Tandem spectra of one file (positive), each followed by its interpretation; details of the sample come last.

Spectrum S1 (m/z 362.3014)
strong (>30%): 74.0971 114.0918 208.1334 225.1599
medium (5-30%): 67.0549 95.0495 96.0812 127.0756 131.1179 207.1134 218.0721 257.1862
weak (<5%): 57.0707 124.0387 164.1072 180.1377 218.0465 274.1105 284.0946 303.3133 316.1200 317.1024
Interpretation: Low-mass fragments fit 127.0756 C7H11O2+, 114.0918 C6H12NO+, 96.0812 C6H10N+, 95.0495 C6H7O+, 74.0971 C4H12N+, 67.0549 C5H7+. Elutes at 199 s.

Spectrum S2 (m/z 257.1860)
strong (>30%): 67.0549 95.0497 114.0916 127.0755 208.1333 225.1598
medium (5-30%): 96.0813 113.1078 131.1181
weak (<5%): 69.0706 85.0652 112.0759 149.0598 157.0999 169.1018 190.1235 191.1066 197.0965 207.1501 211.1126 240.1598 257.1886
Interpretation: C13H25N2O3+; most likely C13H24N2O3 as [M+H]+. No structure assigned. Elutes at 200 s.
Annotated peaks: 67.0549 C5H7+; 95.0497 C6H7O+; 96.0813 C6H10N+; 113.1078 C6H13N2+; 114.0916 C6H12NO+; 127.0755 C7H11O2+; 131.1181 C6H15N2O+; 208.1333 C12H18NO2+ (CH7NO lost); 225.1598 C12H21N2O2+ (CH4O lost); 257.1886 C13H25N2O3+ (precursor)

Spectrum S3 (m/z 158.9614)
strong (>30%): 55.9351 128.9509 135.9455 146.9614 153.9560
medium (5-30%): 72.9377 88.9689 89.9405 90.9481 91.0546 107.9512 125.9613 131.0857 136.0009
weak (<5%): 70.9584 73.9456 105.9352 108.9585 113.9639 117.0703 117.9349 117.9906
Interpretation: Reads as inorganic or metal-containing ion. Elutes at 197 s.

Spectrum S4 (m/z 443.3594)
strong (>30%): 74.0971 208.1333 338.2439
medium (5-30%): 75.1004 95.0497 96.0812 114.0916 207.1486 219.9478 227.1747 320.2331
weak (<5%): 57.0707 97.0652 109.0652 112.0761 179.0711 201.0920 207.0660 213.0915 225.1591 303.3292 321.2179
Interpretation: Low-mass fragments fit 114.0916 C6H12NO+, 96.0812 C6H10N+, 95.0497 C6H7O+, 74.0971 C4H12N+. Elutes at 195 s.

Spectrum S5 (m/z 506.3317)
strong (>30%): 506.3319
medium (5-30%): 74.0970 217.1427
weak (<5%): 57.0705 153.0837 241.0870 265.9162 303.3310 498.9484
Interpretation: C24H45N5NaO5+; most likely C24H45N5O5 as [M+Na]+. No structure assigned. This ion alone may not settle the call. Elutes at 194 s.
Annotated peaks: 57.0705 C4H9+; 74.0970 C4H12N+; 217.1427 C10H18N4Na+; 241.0870 C15H13O3+; 506.3319 C24H45N5NaO5+ (precursor)

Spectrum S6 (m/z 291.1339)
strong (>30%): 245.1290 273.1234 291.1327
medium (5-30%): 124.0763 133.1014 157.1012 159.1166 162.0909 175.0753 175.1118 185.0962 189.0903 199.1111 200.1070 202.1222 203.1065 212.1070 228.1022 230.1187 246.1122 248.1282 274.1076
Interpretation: Losses from the precursor: NH3 to 274.1076, H2O to 273.1234, CH3NO to 246.1122, CH2O2 to 245.1290. Ranked ion formulas (unconfirmed): C15H19N2O4+ (38% of fragment height). The first would be C15H18N2O4 as [M+H]+. If C15H19N2O4+: fragment formulas: 274.1076 C15H16NO4+, 273.1234 C15H17N2O3+, 248.1282 C14H18NO3+, 245.1290 C14H17N2O2+, 230.1187 C14H16NO2+, 228.1022 C14H14NO2+, 212.1070 C14H14NO+, 203.1065 C13H15O2+, 200.1070 C13H14NO+, 185.0962 C13H13O+, 175.1118 C12H15O+, 175.0753 C11H11O2+, 159.1166 C12H15+, 157.1012 C12H13+, 133.1014 C10H13+, 124.0763 C7H10NO+. Elutes at 195 s.

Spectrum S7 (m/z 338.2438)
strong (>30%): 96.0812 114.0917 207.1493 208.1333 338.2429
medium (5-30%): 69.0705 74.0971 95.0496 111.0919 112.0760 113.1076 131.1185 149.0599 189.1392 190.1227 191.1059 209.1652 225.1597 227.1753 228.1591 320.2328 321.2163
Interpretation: Low-mass fragments fit 131.1185 C6H15N2O+, 114.0917 C6H12NO+, 113.1076 C6H13N2+, 112.0760 C6H10NO+, 111.0919 C6H11N2+, 96.0812 C6H10N+, 95.0496 C6H7O+, 74.0971 C4H12N+, 69.0705 C5H9+. Elutes at 194 s.

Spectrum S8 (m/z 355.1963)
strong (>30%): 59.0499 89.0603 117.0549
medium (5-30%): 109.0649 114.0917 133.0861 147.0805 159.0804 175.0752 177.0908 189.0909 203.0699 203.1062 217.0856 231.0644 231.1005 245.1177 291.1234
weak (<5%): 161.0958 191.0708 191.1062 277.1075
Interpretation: [M+H]+ of C15H30O9; a weak lead is COC(=O)COCCOCCOCCOCCOCCOCCO or something close to it. Elutes at 199 s.
Chance of each structure for C15H30O9 [M+H]+: COC(=O)COCCOCCOCCOCCOCCOCCO 41%; O=C(O)CCOCCOCCOCCOCCOCCOCCO 6%; not listed 53%
Annotated peaks: 59.0499 C3H7O+; 89.0603 C4H9O2+; 109.0649 C7H9O+; 117.0549 C5H9O3+; 133.0861 C6H13O3+; 147.0805 C10H11O+; 159.0804 C11H11O+; 161.0958 C11H13O+; 175.0752 C11H11O2+; 177.0908 C11H13O2+; 189.0909 C12H13O2+; 191.0708 C11H11O3+

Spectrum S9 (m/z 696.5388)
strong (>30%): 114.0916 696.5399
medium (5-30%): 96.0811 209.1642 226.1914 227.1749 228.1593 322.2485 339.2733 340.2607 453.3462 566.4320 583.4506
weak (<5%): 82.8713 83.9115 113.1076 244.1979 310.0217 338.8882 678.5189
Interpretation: C36H70N7O6+; most likely C36H69N7O6 as [M+H]+. No structure assigned. Elutes at 201 s.
Chance of each structure: NCCCCCC(=O)NCCCCCC(=O)NCCCCCC(=O)NCCCCCC(=O)NCCCCCC(=O)NCCCCCC(N)=O as [M+H]+ (in silico) 19%; O=C1CCCCCNC(=O)CCCCCNC(=O)CCCCCNC(=O)CCCCCNC(=O)CCCCCNC(=O)CCCCCN1 as [M+NH4]+ 3%; not listed 78%
Annotated peaks: 96.0811 C6H10N+; 113.1076 C6H13N2+; 114.0916 C6H12NO+; 209.1642 C10H19N5+•; 226.1914 C12H24N3O+; 322.2485 C16H30N6O+•; 339.2733 C13H35N6O4+; 340.2607 C18H34N3O3+; 453.3462 C24H45N4O4+; 696.5399 C36H70N7O6+ (precursor)

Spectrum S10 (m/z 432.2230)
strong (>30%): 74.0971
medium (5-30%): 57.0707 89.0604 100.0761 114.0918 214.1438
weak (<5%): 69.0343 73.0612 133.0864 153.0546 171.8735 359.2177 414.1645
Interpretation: Low-mass fragments fit 114.0918 C6H12NO+, 100.0761 C5H10NO+, 89.0604 C4H9O2+, 74.0971 C4H12N+. Elutes at 197 s.

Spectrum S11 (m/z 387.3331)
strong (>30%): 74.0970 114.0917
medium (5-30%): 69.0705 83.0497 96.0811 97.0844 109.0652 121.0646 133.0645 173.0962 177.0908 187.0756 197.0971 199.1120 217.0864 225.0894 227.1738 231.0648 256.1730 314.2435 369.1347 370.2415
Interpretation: Low-mass fragments fit 114.0917 C6H12NO+, 109.0652 C7H9O+, 96.0811 C6H10N+, 83.0497 C5H7O+, 74.0970 C4H12N+, 69.0705 C5H9+. Ranked ion formulas (unconfirmed): C20H43N4O3+ (53% of fragment height). Elutes at 203 s.

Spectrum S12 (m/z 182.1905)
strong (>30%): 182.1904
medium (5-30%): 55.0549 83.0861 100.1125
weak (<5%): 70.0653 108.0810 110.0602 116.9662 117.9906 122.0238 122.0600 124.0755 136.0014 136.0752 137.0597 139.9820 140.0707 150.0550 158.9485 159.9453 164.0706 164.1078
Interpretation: The ion is C12H24N+. Likely class: Organonitrogen compounds. This scan alone may not settle the call. Elutes at 191 s.
Annotated peaks: 55.0549 C4H7+; 70.0653 C4H8N+; 83.0861 C6H11+ (C6H13N lost); 100.1125 C6H14N+ (C6H10 lost); 182.1904 C12H24N+ (precursor)

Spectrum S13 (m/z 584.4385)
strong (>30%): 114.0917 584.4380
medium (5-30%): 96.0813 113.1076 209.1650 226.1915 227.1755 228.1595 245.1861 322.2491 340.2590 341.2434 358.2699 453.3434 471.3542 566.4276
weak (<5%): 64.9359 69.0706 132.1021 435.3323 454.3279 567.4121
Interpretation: [M+H]+ of C30H57N5O6, probably NCCCCCC(=O)NCCCCCC(=O)NCCCCCC(=O)NCCCCCC(=O)NCCCCCC(=O)O. Likely class: Fatty Acyls. Elutes at 204 s.
Chance of each structure for C30H57N5O6 [M+H]+: NCCCCCC(=O)NCCCCCC(=O)NCCCCCC(=O)NCCCCCC(=O)NCCCCCC(=O)O 80%; not listed 20%
Annotated peaks: 69.0706 C5H9+; 96.0813 C6H10N+; 113.1076 C6H13N2+; 114.0917 C6H12NO+ (*C(=O)CCCCCN); 132.1021 C6H14NO2+ (*NCCCCCC(=O)O); 209.1650 C12H21N2O+; 226.1915 C12H24N3O+; 227.1755 C12H23N2O2+ (*C(=O)CCCCCNC(=O)CCCCCN); 228.1595 C12H22NO3+ (*CCCCCC(=O)NCCCCCC(=O)O); 245.1861 C12H25N2O3+ (*NCCCCCC(=O)NCCCCCC(=O)O); 341.2434 C16H31N5O3+•; 454.3279 C24H44N3O5+ (*CCCCCC(=O)NCCCCCC(=O)NCCCCCC(=O)NCCCCCC(=O)O); 567.4121 C30H55N4O6+ (NH3 lost); 584.4380 C30H58N5O6+ (precursor)

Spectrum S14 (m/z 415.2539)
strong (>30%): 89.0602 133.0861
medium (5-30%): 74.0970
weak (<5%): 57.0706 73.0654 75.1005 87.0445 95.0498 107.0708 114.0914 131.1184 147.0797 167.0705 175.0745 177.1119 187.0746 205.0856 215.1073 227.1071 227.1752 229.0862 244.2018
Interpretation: Tentatively Nonaethylene glycol, OCCOCCOCCOCCOCCOCCOCCOCCOCCO (C18H38O10, [M+H]+). Elutes at 187 s.
Chance of each structure for C18H38O10 [M+H]+: Nonaethylene glycol, OCCOCCOCCOCCOCCOCCOCCOCCOCCO 61%; not listed 39%
Annotated peaks: 87.0445 C4H7O2+; 89.0602 C4H9O2+; 133.0861 C6H13O3+

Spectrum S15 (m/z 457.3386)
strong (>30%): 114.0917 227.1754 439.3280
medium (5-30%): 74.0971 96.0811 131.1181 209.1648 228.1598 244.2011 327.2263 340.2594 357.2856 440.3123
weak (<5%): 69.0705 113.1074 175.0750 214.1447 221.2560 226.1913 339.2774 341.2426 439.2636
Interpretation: C23H45N4O5+; most likely C23H44N4O5 as [M+H]+. No structure assigned. Elutes at 200 s.
Annotated peaks: 74.0971 C4H12N+; 96.0811 C6H10N+; 114.0917 C6H12NO+; 131.1181 C6H15N2O+; 209.1648 C12H21N2O+; 227.1754 C12H23N2O2+; 228.1598 C12H22NO3+; 440.3123 C23H42N3O5+ (NH3 lost)

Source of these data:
Source given for the study: environmental samples
Mass spectrometer: Q Exactive HF
Preparation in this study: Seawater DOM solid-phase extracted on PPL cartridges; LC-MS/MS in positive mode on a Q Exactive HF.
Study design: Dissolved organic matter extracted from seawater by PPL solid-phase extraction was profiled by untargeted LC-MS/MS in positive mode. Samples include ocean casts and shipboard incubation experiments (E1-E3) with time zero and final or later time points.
Extract: PPL solid-phase extraction
Method: LC-MS/MS positive mode, Q Exactive HF
Material: seawater dissolved organic matter
Setting: ocean cast 43
Study: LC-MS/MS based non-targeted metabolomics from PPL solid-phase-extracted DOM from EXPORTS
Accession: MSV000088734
